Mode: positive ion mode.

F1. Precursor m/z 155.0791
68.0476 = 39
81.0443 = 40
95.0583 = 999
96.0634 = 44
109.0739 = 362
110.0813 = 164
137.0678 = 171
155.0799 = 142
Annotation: Mass differences fit H2O to 137.0678, CH2O2 to 109.0739, C2H4O2 to 95.0583. It comes off at 18 s.

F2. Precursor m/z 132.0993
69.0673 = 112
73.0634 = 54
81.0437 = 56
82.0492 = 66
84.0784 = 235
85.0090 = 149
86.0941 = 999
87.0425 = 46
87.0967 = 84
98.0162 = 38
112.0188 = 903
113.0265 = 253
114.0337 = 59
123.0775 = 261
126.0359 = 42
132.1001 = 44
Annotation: Ion formula C6H14NO2+; adduct and structure open. Much of the strong signal is not assigned to this ion. It comes off at 20 s.

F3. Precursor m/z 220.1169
74.0592 = 40 (C3H8NO+)
119.0324 = 120
121.0482 = 39
136.0593 = 131 (C5H6N5+ (C5H8O lost))
148.0589 = 999 (C6H6N5+ (C4H8O lost))
149.0612 = 58
160.0598 = 111 (C7H6N5+ (C3H8O lost))
162.0747 = 36
185.0796 = 34
202.1061 = 50 (C10H12N5+ (H2O lost))
220.1169 = 308 (precursor)
Annotation: Tentatively Zeatin, CC(=CCNc1nc[nH]c2ncnc1-2)CO (C10H13N5O, [M+H]+). Confidence 0.58. It comes off at 20 s.
Chance of each structure for C10H13N5O [M+H]+: Zeatin, CC(=CCNc1nc[nH]c2ncnc1-2)CO: 0.58; 3-ethyl-1-(7H-purin-6-yl)azetidin-3-ol, CCC1(O)CN(c2ncnc3nc[nH]c23)C1: 0.09; something else: 0.33

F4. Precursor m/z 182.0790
84.0794 = 44 (C5H10N+ (C4H2O3 lost))
91.0524 = 999 (C7H7+ benzyl/tropylium)
92.0544 = 86
94.0629 = 38
95.0471 = 383 (C6H7O+ (C3H5NO2 lost))
103.0522 = 60 (C8H7+ (CH5NO3 lost))
105.0421 = 47
107.0469 = 184 (C7H7O+ hydroxybenzyl)
108.0453 = 32
109.0600 = 44
110.0588 = 35
118.0635 = 83 (C8H8N+ (CH2O2 + H2O lost))
119.0469 = 663 (C8H7O+ (CH5NO2 lost))
120.0445 = 63 (C7H6NO+ (C2H6O2 lost))
121.0635 = 64 (C8H9O+ (CH3NO2 lost))
121.0849 = 71
122.0576 = 59 (C7H8NO+ (C2H4O2 lost))
123.0416 = 460 (C7H7O2+ (C2H5NO lost))
136.0735 = 715 (C8H10NO+ tyrosine immonium)
137.0775 = 65
138.0542 = 38
147.0416 = 89 (C9H7O2+ (H2O + NH3 lost))
148.0370 = 439 (C8H6NO2+ (CH6O lost))
150.0524 = 68 (C8H8NO2+ (CH4O lost))
166.0489 = 75 (C8H8NO3+ (CH4 lost))
180.1001 = 68
Annotation: Likely Tyrosine, NC(Cc1ccc(O)cc1)C(=O)O (C9H11NO3, [M+H]+). Likely class: Carboxylic acids and derivatives. Confidence 0.87. It comes off at 22 s.
Chance of each structure for C9H11NO3 [M+H]+: Tyrosine, NC(Cc1ccc(O)cc1)C(=O)O: 0.87; something else: 0.13

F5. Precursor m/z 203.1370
70.0650 = 192 (C4H8N+)
72.0790 = 82 (C4H10N+)
84.0432 = 197 (C4H6NO+)
84.0796 = 301 (C5H10N+)
86.0947 = 999 (C5H12N+)
92.0482 = 60 (C6H6N+)
94.0631 = 104 (C6H8N+)
103.0518 = 84 (C8H7+)
107.0708 = 389
108.0766 = 62
110.0686 = 58
112.0734 = 132 (C6H10NO+ (C3H9NO2 lost))
114.0545 = 107 (C5H8NO2+ (C4H11NO lost))
120.0807 = 104
125.0438 = 90
129.0996 = 94 (C6H13N2O+ (C3H6O2 lost))
130.0469 = 62
130.0869 = 87
132.0789 = 112 (C9H10N+ (H9NO3 lost))
138.0519 = 72
142.0521 = 64
144.0784 = 383
146.0927 = 106
158.0938 = 324
159.1017 = 139
176.1031 = 67
186.0865 = 159
187.0959 = 142
Annotation: C9H19N2O3+; most likely C9H18N2O3 as [M+H]+. No structure assigned. Confidence 0.71. It comes off at 23 s.

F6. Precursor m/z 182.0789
91.0521 = 999 (C7H7+ benzyl/tropylium)
92.0545 = 55
95.0471 = 352 (C6H7O+ (C3H5NO2 lost))
103.0512 = 32
105.0417 = 38
107.0467 = 167 (C7H7O+ hydroxybenzyl)
108.0429 = 31
109.0652 = 33
118.0624 = 59
119.0466 = 504 (C8H7O+ (CH5NO2 lost))
120.0484 = 48
121.0653 = 32
121.0847 = 48
122.0586 = 33
123.0414 = 397 (C7H7O2+ (C2H5NO lost))
136.0732 = 597 (C8H10NO+ tyrosine immonium)
137.0773 = 42
138.0519 = 43
147.0408 = 40
148.0370 = 196 (C8H6NO2+ (CH6O lost))
150.0529 = 40 (C8H8NO2+ (CH4O lost))
180.0986 = 64
Annotation: Likely Tyrosine, NC(Cc1ccc(O)cc1)C(=O)O (C9H11NO3, [M+H]+). Confidence 0.88. It comes off at 24 s.
Chance of each structure for C9H11NO3 [M+H]+: Tyrosine, NC(Cc1ccc(O)cc1)C(=O)O: 0.88; something else: 0.12

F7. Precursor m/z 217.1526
70.0637 = 61 (C4H8N+)
72.0794 = 999 (C4H10N+)
73.0831 = 58
74.0590 = 96 (C3H8NO+)
84.0786 = 131 (C5H10N+)
116.0682 = 111 (C5H10NO2+)
118.0840 = 48 (C5H12NO2+ (C5H9NO lost))
119.0327 = 64
130.0832 = 34
136.0600 = 38
148.0591 = 423
160.0592 = 41
Annotation: C10H21N2O3+; most likely C10H20N2O3 as [M+H]+. No structure assigned. Confidence 0.90. It comes off at 25 s.
Chance of each structure for C10H20N2O3 [M+H]+: Valylvaline, CC(C)C(N)C(=O)NC(C(=O)O)C(C)C: 0.16; something else: 0.84

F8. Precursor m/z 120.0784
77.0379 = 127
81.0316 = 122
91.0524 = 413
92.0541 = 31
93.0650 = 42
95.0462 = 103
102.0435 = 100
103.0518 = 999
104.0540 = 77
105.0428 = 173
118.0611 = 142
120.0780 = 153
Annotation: Mass differences fit NH3 to 103.0518. Fragments with one fitting formula: 77.0379 C6H5+. It comes off at 28 s.

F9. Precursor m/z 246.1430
69.0688 = 97 (C5H9+)
72.0792 = 50 (C4H10N+)
84.0428 = 70 (C4H6NO+)
84.0792 = 100 (C5H10N+)
85.0381 = 204 (C3H5N2O+)
86.0947 = 259 (C5H12N+)
87.0531 = 97 (C3H7N2O+)
96.0792 = 129 (C6H10N+)
98.0217 = 205 (C4H4NO2+)
100.0738 = 51 (C5H10NO+)
110.0214 = 667 (C5H4NO2+)
113.1050 = 413 (C6H13N2+)
114.0638 = 60 (C4H8N3O+)
114.1070 = 48
116.0696 = 52 (C5H10NO2+)
120.0788 = 101
124.0365 = 157
129.0997 = 59 (C6H13N2O+)
132.0987 = 48
141.0997 = 999 (C7H13N2O+)
142.1030 = 59
155.1159 = 123 (C8H15N2O+ (C2H5NO3 lost))
166.0840 = 517 (C9H12NO2+ (CH8N2O2 lost))
167.0872 = 54
183.1120 = 60 (C9H15N2O2+ (CH5NO2 lost))
187.1051 = 96 (C8H15N2O3+ (C2H5NO lost))
212.0899 = 98
246.1445 = 68 (precursor)
Annotation: Tentatively Asn-Leu, CC(C)CC(NC(=O)C(N)CC(N)=O)C(=O)O or a related isomer (C10H19N3O4, [M+H]+). Likely class: Carboxylic acids and derivatives. Confidence 0.63. It comes off at 31 s.
Chance of each structure for C10H19N3O4 [M+H]+: Asn-Leu, CC(C)CC(NC(=O)C(N)CC(N)=O)C(=O)O: 0.63; Asparaginyl-Isoleucine, CCC(C)C(NC(=O)C(N)CC(N)=O)C(=O)O: 0.04; something else: 0.33

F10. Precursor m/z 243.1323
84.0422 = 811 (C4H6NO+)
84.0795 = 421 (C5H10N+)
85.0374 = 184 (C3H5N2O+)
86.0947 = 776 (C5H12N+)
87.0538 = 192 (C3H7N2O+)
98.0214 = 207 (C4H4NO2+)
100.0722 = 164
110.0214 = 768 (C5H4NO2+)
110.0697 = 391
113.1048 = 623 (C6H13N2+)
116.0693 = 150 (C5H10NO2+)
120.0778 = 230
124.0373 = 255 (C6H6NO2+)
127.0476 = 615 (C5H7N2O2+)
129.0625 = 109
129.1005 = 113 (C6H13N2O+)
130.0852 = 136 (C6H12NO2+)
132.0998 = 217 (C6H14NO2+)
141.0637 = 130 (C6H9N2O2+)
141.0993 = 999
142.0480 = 111 (C6H8NO3+)
152.0694 = 171 (C8H10NO2+ (C3H9NO2 lost))
164.0793 = 337
166.0845 = 480 (C9H12NO2+ (C2H7NO2 lost))
187.1062 = 109 (C8H15N2O3+ (C3H4O lost))
197.1256 = 188 (C10H17N2O2+ (CH2O2 lost))
210.0844 = 185
212.0891 = 129 (C10H14NO4+ (CH5N lost))
Annotation: Ion formula C11H19N2O4+; adduct and structure open. A better scan would help confirm this. Confidence 0.97. It comes off at 32 s.

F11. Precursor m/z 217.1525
60.0440 = 106 (C2H6NO+)
70.0642 = 304 (C4H8N+)
72.0790 = 989 (C4H10N+)
84.0783 = 205
85.0652 = 106 (C5H9O+)
86.0950 = 999 (C5H12N+)
90.0525 = 133
95.0483 = 119 (C6H7O+)
96.0791 = 100 (C6H10N+)
98.0217 = 216 (C4H4NO2+)
110.0697 = 142
111.0890 = 105
116.0684 = 548 (C5H10NO2+)
120.0791 = 244
124.0738 = 341 (C7H10NO+ (C3H11NO2 lost))
125.0687 = 160
128.1055 = 89 (C7H14NO+ (C3H7NO2 lost))
130.0638 = 145
132.0786 = 164 (C9H10N+ (CH11NO3 lost))
132.0995 = 292 (C6H14NO2+ (C4H7NO lost))
133.0726 = 97
134.0583 = 88
142.0636 = 90
142.0845 = 113 (C7H12NO2+ (C3H9NO lost))
156.0874 = 167
172.0818 = 89
174.0891 = 92
202.1053 = 88
Annotation: Tentative composition C10H21N2O3+. Confidence 0.78. It comes off at 35 s.

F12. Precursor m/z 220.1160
67.0536 = 99 (C5H7+)
70.0271 = 150 (C3H4NO+)
84.0793 = 152 (C5H10N+)
85.0627 = 108 (C5H9O+)
86.0941 = 581
90.0532 = 339 (C3H8NO2+)
95.0473 = 393 (C6H7O+)
96.0794 = 239 (C6H10N+)
98.0218 = 508 (C4H4NO2+)
103.0516 = 176
110.0674 = 85
113.0581 = 95 (C6H9O2+)
116.0308 = 85
120.0781 = 747
121.0265 = 280 (C7H5O2+ (C2H13NO3 lost))
123.0884 = 132
124.0734 = 999 (C7H10NO+ (C2H8O4 lost))
125.0803 = 85
130.0634 = 130 (C9H8N+ (H10O5 lost))
130.0850 = 101 (C6H12NO2+ (C3H6O3 lost))
132.0992 = 225 (C6H14NO2+ (C3H4O3 lost))
142.0847 = 218 (C7H12NO2+ (C2H6O3 lost))
148.0601 = 177 (C5H10NO4+ (C4H8O lost))
165.0519 = 135
173.1276 = 109
184.0952 = 156 (C9H14NO3+ (2 H2O lost))
202.1025 = 192
218.0784 = 467
Annotation: Tentatively pantothenic acid, CC(C)(CO)C(O)C(=O)NCCC(=O)O (C9H17NO5, [M+H]+). Confidence 0.62. It comes off at 36 s.
Chance of each structure for C9H17NO5 [M+H]+: pantothenic acid, CC(C)(CO)C(O)C(=O)NCCC(=O)O: 0.62; 3-[(3,5-dihydroxy-3-methylpentanoyl)amino]propanoic acid, CC(O)(CCO)CC(=O)NCCC(=O)O: 0.08; 3-[(2,4-dihydroxy-4-methylpentanoyl)amino]propanoic acid, CC(C)(O)CC(O)C(=O)NCCC(=O)O: 0.04; 3-[(2,5-dihydroxy-4-methylpentanoyl)amino]propanoic acid, CC(CO)CC(O)C(=O)NCCC(=O)O: 0.04; something else: 0.22

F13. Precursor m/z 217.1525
60.0448 = 101 (C2H6NO+)
70.0637 = 388 (C4H8N+)
72.0797 = 579 (C4H10N+)
74.0580 = 103 (C3H8NO+)
84.0424 = 109 (C4H6NO+)
84.0798 = 154 (C5H10N+)
86.0945 = 999 (C5H12N+)
95.0517 = 113
98.0208 = 98
110.0676 = 170
111.0882 = 142
115.0521 = 100 (C9H7+)
116.0684 = 610 (C5H10NO2+)
120.0783 = 272
124.0736 = 301 (C7H10NO+ (C3H11NO2 lost))
125.0667 = 292
130.0642 = 113
132.0748 = 109
132.1010 = 190 (C6H14NO2+ (C4H7NO lost))
144.0739 = 121
151.0602 = 146
156.0857 = 144
169.0583 = 155
171.0874 = 125
172.0743 = 141
173.0722 = 134
174.0924 = 106
184.0930 = 95
Annotation: Tentative composition C10H21N2O3+. Likely class: Carboxylic acids and derivatives. Confidence 0.78. It comes off at 36 s.

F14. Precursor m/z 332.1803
70.0631 = 105 (C4H8N+)
84.0430 = 323 (C4H6NO+)
84.0793 = 222 (C5H10N+)
86.0944 = 999 (C5H12N+)
102.0533 = 272 (C4H8NO2+)
115.0477 = 79 (C4H7N2O2+)
116.0687 = 143 (C5H10NO2+)
120.0782 = 289
129.0639 = 93 (C5H9N2O2+)
129.0994 = 190
130.0479 = 100 (C5H8NO3+)
130.0857 = 78 (C6H12NO2+)
132.1002 = 77 (C6H14NO2+)
149.0577 = 93 (C9H9O2+)
155.0815 = 96
157.0592 = 134 (C6H9N2O3+)
157.1303 = 106
159.0894 = 127 (C10H11N2+)
166.0850 = 161 (C9H12NO2+)
170.1150 = 117 (C9H16NO2+)
175.0690 = 89 (C6H11N2O4+)
185.0884 = 82
187.1067 = 132 (C8H15N2O3+)
187.1421 = 120 (C9H19N2O2+)
196.1420 = 100 (C10H18N3O+)
197.1257 = 324 (C10H17N2O2+)
201.0844 = 297 (C8H13N2O4+)
215.1369 = 519 (C10H19N2O3+)
Annotation: C14H26N3O6+; most likely C14H25N3O6 as [M+H]+. No structure assigned. Confidence 0.77. It comes off at 39 s.
Chance of each structure for C14H25N3O6 [M+H]+: Ile-Glu-Ala, CCC(C)C(N)C(=O)NC(CCC(=O)O)C(=O)NC(C)C(=O)O: 0.19; Ala-Glu-Ile, CCC(C)C(NC(=O)C(CCC(=O)O)NC(=O)C(C)N)C(=O)O: 0.05; Glu-Ala-Ile, CCC(C)C(NC(=O)C(C)NC(=O)C(N)CCC(=O)O)C(=O)O: 0.03; something else: 0.73

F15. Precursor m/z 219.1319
60.0433 = 118 (C2H6NO+)
72.0802 = 302 (C4H10N+)
84.0416 = 160
84.0784 = 143
86.0943 = 772 (C5H12N+)
90.0538 = 111 (C3H8NO2+)
103.0516 = 100
110.0686 = 146
111.0897 = 221 (C6H11N2+)
120.0784 = 170
124.0744 = 225 (C7H10NO+ (C2H9NO3 lost))
130.0620 = 224
131.0575 = 140
132.0775 = 117
132.0994 = 349 (C6H14NO2+ (C3H5NO2 lost))
133.0798 = 111
134.0575 = 999 (C8H8NO+ (CH11NO3 lost))
136.0740 = 117 (C8H10NO+ (CH9NO3 lost))
141.0634 = 107 (C6H9N2O2+ (C3H10O2 lost))
144.0771 = 122
145.0753 = 147
146.0618 = 121
148.0602 = 164 (C5H10NO4+ (C4H9N lost))
150.0654 = 105
156.0875 = 203
159.0729 = 102
207.0632 = 104
217.0945 = 282
Annotation: C9H19N2O4+; most likely C9H18N2O4 as [M+H]+. No structure assigned. Likely class: Carboxylic acids and derivatives. A better scan would help confirm this. Confidence 0.85. It comes off at 41 s.
Chance of each structure for C9H18N2O4 [M+H]+: Ser-Ile, CCC(C)C(NC(=O)C(N)CO)C(=O)O: 0.15; Serylleucine, CC(C)CC(NC(=O)C(N)CO)C(=O)O: 0.10; something else: 0.75

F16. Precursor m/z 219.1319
60.0446 = 100 (C2H6NO+)
72.0806 = 112 (C4H10N+)
84.0421 = 115
84.0790 = 114 (C5H10N+)
86.0944 = 538 (C5H12N+)
95.0578 = 79
106.0640 = 97 (C7H8N+)
110.0695 = 101
114.0348 = 123
119.0640 = 92
120.0766 = 136
124.0733 = 179 (C7H10NO+ (C2H9NO3 lost))
130.0474 = 123 (C5H8NO3+ (C4H11NO lost))
131.0591 = 79 (C8H7N2+ (CH12O4 lost))
132.0988 = 113
134.0576 = 999 (C8H8NO+ (CH11NO3 lost))
144.0758 = 103
145.0729 = 82
146.0604 = 92
148.0609 = 96
156.0876 = 101
161.0670 = 189
172.0869 = 112
173.1276 = 102 (C8H17N2O2+ (CH2O2 lost))
174.0929 = 98
184.0946 = 93 (C9H14NO3+ (H2O + NH3 lost))
202.1008 = 103
217.0943 = 198
Annotation: C9H19N2O4+; most likely C9H18N2O4 as [M+H]+. No structure assigned. Likely class: Carboxylic acids and derivatives. A better scan would help confirm this. Confidence 0.81. It comes off at 42 s.
Chance of each structure for C9H18N2O4 [M+H]+: Ser-Ile, CCC(C)C(NC(=O)C(N)CO)C(=O)O: 0.15; Serylleucine, CC(C)CC(NC(=O)C(N)CO)C(=O)O: 0.10; something else: 0.75

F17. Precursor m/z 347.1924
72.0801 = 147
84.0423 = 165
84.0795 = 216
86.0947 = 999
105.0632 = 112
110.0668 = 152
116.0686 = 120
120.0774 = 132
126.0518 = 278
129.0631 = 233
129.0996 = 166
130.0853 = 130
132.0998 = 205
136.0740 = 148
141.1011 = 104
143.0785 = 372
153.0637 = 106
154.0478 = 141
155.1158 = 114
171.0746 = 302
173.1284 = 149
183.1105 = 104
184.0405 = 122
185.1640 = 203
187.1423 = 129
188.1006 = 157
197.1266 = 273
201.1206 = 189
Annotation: Fragments with one fitting formula: 116.0686 C5H10NO2+, 86.0947 C5H12N+, 84.0795 C5H10N+, 72.0801 C4H10N+. Possible markers: 86.0947 (leucine or isoleucine immonium), 84.0795 (lysine or pipecolate immonium). It comes off at 43 s.

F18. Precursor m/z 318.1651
72.0793 = 152 (C4H10N+)
74.0591 = 160 (C3H8NO+)
84.0422 = 277 (C4H6NO+)
86.0946 = 762 (C5H12N+)
98.0578 = 234 (C5H8NO+)
102.0520 = 471
110.0694 = 202 (C5H8N3+)
116.0688 = 999 (C5H10NO2+)
120.0789 = 251
124.0373 = 389 (C6H6NO2+)
129.0997 = 168 (C6H13N2O+)
132.0776 = 146
132.0995 = 366 (C6H14NO2+)
141.0635 = 564 (C6H9N2O2+)
141.1007 = 210 (C7H13N2O+)
143.1150 = 204 (C7H15N2O+)
144.0784 = 161 (C10H10N+)
155.1160 = 152 (C8H15N2O+)
158.0898 = 171 (C6H12N3O2+)
159.0871 = 305
161.0905 = 282 (C6H13N2O3+)
166.0839 = 149 (C9H12NO2+)
173.1259 = 260 (C8H17N2O2+)
197.1274 = 192 (C10H17N2O2+)
201.1213 = 266 (C9H17N2O3+)
211.0844 = 190
215.1364 = 147 (C10H19N2O3+)
237.1245 = 147
Annotation: Tentative composition C13H24N3O6+. Confidence 0.55. It comes off at 43 s.
Chance of each structure for C13H23N3O6 [M+H]+: Gly-Glu-Leu, CC(C)CC(NC(=O)C(CCC(=O)O)NC(=O)CN)C(=O)O: 0.07; Leu-Glu-Gly, CC(C)CC(N)C(=O)NC(CCC(=O)O)C(=O)NCC(=O)O: 0.03; something else: 0.90

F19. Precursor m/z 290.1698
72.0791 = 249 (C4H10N+)
74.0582 = 331 (C3H8NO+)
84.0785 = 459
86.0582 = 215 (C4H8NO+)
86.0945 = 999 (C5H12N+)
96.0413 = 193
98.0943 = 311 (C6H12N+)
101.0575 = 364
110.0701 = 273 (C5H8N3+)
113.0690 = 373 (C5H9N2O+)
116.0687 = 173 (C5H10NO2+)
120.0799 = 154
126.0538 = 263 (C6H8NO2+)
126.0888 = 638 (C7H12NO+)
129.0998 = 208 (C6H13N2O+)
130.0856 = 194 (C6H12NO2+)
131.0789 = 807 (C5H11N2O2+)
132.0785 = 244 (C9H10N+)
132.0980 = 432
143.1156 = 300 (C7H15N2O+)
144.0784 = 161 (C10H10N+)
144.1005 = 843 (C7H14NO2+)
147.1098 = 141
159.0897 = 177 (C10H11N2+)
173.1268 = 410 (C8H17N2O2+)
189.1209 = 145 (C8H17N2O3+)
228.0645 = 170
288.1242 = 166
Annotation: C12H24N3O5+; most likely C12H23N3O5 as [M+H]+. No structure assigned. Confidence 0.89. It comes off at 44 s.

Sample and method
Species: Homo sapiens
Mass spectrometer: maXis
Material: homogenized human fecal material
Method: positive polarity, maXis Q-TOF
Study: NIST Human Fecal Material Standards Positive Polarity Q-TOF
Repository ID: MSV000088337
